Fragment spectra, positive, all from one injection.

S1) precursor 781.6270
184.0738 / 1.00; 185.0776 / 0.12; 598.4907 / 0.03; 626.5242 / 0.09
Likely the lipid SM 40:4;O2 (C45H85N2O6P, [M+H]+). tR 379 s.
Peak assignments: 184.0738 C5H15NO4P+

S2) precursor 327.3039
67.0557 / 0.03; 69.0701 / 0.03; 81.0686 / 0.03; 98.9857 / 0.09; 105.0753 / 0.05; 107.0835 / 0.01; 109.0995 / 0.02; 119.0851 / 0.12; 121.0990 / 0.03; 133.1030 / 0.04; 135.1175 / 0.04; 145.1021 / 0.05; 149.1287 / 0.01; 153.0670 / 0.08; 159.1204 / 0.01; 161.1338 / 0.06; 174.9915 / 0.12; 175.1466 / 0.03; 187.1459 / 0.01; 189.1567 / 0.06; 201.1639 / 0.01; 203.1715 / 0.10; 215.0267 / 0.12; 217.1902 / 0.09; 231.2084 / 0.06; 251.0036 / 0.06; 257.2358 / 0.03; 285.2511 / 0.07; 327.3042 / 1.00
Small ions: 145.1021 C11H13+, 135.1175 C10H15+, 119.0851 C9H11+, 69.0701 C5H9+. Formula: undetermined. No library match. tR 401 s.

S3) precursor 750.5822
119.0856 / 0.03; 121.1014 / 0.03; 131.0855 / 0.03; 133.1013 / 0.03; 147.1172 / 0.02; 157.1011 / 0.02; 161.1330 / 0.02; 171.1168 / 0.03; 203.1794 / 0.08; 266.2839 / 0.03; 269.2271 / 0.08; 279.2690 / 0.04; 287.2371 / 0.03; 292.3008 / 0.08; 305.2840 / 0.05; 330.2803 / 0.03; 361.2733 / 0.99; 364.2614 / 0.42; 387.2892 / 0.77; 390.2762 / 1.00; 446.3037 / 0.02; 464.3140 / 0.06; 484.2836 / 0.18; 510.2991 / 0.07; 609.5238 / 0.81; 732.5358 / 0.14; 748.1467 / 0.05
A weak lead: HexCer 36:1;O2, C42H81NO8, [M+Na]+. This ion alone may not settle the call. tR 402 s.
Peak assignments: 203.1794 C15H23+; 269.2271 C20H29+; 292.3008 C20H38N+; 305.2840 C21H37O+

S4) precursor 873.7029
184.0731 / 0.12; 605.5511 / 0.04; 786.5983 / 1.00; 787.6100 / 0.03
Ion formula probably C49H98N2O8P+. tR 405 s.
Peak assignments: 184.0731 C5H15NO4P+; 786.5983 C44H85NO8P+ (loss of C5H13N)

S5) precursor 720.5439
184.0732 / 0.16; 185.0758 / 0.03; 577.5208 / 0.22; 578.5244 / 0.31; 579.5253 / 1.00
Ion formula probably C39H77NO8P+. The selected precursor is its M+2 isotope peak. tR 406 s.

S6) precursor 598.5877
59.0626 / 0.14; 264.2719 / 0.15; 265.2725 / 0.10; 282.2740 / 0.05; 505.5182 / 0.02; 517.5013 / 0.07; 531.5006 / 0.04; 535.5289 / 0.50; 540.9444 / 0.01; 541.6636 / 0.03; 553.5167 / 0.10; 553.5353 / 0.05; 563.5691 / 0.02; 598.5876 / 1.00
Likely inorganic or metal-containing ion. tR 424 s.

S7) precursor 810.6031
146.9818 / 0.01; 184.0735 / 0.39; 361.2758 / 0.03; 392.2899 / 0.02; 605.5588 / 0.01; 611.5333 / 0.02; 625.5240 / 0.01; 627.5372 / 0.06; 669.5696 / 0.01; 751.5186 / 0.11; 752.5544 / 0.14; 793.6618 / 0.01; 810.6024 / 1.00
Ion formula probably C44H86NNaO8P+. Likely class: Glycerophospholipids. tR 432 s.
Peak assignments: 361.2758 C23H37O3+; 627.5372 C41H71O4+; 752.5544 C41H80NNaO7P+ (loss of C3H6O); 810.6024 C44H86NNaO8P+ (precursor)

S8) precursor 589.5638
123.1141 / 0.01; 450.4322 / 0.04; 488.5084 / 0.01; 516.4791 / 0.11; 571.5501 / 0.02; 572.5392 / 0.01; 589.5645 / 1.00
Tentative formulas, best first: C38H73N2O2+ (73% of fragment height). The first would be C38H72N2O2 as [M+H]+. If C38H73N2O2+: peaks explained: 572.5392 C38H70NO2+, 516.4791 C34H62NO2+, 450.4322 C29H56NO2+. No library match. tR 439 s.

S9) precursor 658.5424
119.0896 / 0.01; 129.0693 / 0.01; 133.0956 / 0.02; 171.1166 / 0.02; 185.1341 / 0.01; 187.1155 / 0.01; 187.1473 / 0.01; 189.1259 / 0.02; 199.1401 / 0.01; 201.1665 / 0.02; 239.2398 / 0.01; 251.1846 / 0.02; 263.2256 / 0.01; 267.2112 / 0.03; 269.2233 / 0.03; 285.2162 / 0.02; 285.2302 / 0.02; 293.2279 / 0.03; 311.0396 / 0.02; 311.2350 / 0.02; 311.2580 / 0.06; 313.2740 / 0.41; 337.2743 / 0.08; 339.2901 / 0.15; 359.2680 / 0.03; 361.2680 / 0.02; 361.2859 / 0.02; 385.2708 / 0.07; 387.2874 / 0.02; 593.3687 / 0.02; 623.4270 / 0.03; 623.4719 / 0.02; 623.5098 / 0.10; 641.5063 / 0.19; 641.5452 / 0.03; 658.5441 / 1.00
Ion formula probably C41H72NO5+. tR 439 s.
Peak assignments: 171.1166 C13H15+; 251.1846 C12H27O5+; 267.2112 C20H27+; 293.2279 C22H29+; 311.2580 C19H35O3+; 313.2740 C19H37O3+; 337.2743 C21H37O3+; 339.2901 C21H39O3+; 387.2874 C25H39O3+; 658.5441 C41H72NO5+ (precursor)

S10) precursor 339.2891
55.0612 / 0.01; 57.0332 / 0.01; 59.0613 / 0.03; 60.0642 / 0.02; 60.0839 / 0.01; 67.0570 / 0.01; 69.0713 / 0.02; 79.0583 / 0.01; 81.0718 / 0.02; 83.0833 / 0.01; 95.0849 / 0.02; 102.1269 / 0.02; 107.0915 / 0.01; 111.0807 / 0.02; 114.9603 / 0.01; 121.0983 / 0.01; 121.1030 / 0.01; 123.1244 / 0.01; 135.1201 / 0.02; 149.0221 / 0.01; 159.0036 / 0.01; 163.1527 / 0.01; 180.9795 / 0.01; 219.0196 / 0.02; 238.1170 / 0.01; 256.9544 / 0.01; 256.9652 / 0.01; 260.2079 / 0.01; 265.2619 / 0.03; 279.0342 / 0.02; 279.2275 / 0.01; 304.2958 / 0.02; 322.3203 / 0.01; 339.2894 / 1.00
Ion formula probably C21H39O3+. Possibly formed in the source. tR 446 s.

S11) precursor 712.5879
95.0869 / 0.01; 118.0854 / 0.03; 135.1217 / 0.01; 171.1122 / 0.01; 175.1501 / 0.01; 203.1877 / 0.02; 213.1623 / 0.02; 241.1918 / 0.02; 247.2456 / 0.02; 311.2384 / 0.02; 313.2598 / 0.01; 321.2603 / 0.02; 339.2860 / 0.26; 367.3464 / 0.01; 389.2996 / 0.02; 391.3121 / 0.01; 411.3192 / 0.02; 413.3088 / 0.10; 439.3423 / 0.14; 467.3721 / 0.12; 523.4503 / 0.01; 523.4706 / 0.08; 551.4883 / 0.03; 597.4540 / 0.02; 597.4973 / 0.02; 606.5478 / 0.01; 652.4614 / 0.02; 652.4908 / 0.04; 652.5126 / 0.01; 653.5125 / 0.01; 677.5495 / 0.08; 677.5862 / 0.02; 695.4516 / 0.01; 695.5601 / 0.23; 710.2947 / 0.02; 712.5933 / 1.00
Neutral losses: NH3 to 695.5601, H2O + NH3 to 677.5495. Small ions: 118.0854 C5H12NO2+. Formula: undetermined. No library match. tR 472 s.

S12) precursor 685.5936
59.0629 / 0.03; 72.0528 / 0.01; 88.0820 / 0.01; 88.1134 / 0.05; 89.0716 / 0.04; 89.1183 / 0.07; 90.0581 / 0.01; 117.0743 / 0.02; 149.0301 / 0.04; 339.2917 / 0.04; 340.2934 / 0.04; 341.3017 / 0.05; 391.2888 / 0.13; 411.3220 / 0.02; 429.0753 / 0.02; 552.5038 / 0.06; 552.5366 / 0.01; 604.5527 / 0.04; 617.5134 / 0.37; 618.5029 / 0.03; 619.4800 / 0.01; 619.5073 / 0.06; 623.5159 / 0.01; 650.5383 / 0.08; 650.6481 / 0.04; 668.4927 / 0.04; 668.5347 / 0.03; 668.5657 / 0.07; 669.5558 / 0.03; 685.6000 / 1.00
Neutral losses: NH3 to 668.5657. Small ions: 89.0716 C3H9N2O+. Formula: undetermined. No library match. tR 477 s.

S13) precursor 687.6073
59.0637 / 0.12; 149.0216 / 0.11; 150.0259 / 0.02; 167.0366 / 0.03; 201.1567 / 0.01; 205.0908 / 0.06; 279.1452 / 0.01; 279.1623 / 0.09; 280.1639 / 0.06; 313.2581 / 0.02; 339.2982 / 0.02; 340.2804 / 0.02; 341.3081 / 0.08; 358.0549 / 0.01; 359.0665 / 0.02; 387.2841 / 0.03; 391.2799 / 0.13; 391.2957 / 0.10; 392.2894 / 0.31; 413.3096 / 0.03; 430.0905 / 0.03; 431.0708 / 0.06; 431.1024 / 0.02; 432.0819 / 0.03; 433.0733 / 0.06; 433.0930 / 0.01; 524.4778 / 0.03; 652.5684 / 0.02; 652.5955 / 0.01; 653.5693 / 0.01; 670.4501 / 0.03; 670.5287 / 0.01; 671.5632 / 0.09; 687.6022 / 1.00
Ion formula probably C43H79N2O4+. This ion alone may not settle the call. tR 487 s.

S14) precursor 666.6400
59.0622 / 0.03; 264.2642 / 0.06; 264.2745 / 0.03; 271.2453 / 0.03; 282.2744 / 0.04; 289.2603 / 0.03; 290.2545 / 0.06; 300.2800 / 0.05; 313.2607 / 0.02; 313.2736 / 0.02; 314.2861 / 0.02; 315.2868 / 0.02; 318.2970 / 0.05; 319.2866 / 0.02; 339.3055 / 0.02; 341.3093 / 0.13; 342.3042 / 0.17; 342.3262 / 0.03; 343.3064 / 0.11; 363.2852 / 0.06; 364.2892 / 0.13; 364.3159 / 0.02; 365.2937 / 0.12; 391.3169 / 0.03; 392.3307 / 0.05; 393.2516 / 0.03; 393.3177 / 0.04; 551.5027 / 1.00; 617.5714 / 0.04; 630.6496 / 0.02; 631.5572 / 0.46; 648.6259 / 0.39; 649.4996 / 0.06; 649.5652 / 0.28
A weak lead: Cer 42:1;O3, C42H83NO4, [M+H]+. tR 495 s.
Peak assignments: 341.3093 C24H39N+•; 551.5027 C35H67O4+; 648.6259 C42H82NO3+ (loss of H2O)

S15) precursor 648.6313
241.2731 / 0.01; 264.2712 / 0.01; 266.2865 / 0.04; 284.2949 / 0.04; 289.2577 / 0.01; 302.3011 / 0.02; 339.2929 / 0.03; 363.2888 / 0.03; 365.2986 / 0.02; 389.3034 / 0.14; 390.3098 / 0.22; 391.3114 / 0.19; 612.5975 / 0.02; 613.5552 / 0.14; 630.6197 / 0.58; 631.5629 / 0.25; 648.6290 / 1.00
Likely formula C42H81NO3 ([M+H]+, ion C42H82NO3+). tR 497 s.

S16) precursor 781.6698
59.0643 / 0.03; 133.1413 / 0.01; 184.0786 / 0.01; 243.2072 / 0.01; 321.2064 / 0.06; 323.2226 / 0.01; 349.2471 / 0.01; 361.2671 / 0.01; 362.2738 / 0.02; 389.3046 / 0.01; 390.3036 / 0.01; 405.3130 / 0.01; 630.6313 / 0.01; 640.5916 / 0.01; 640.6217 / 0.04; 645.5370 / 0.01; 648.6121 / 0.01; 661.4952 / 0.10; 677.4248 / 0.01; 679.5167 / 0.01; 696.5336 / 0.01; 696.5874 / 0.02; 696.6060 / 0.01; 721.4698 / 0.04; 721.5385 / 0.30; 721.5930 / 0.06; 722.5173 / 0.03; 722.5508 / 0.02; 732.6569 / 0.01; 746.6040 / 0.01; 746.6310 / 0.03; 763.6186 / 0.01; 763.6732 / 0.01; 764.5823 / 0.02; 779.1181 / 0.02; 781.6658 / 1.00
Ion formula probably C46H89N2O7+. This ion alone may not settle the call. tR 503 s.

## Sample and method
Source: Mus musculus
Treatment: palmitate + oleate
Material: macrophages
Genotype: wild type
Method: QTOF positive mode
Data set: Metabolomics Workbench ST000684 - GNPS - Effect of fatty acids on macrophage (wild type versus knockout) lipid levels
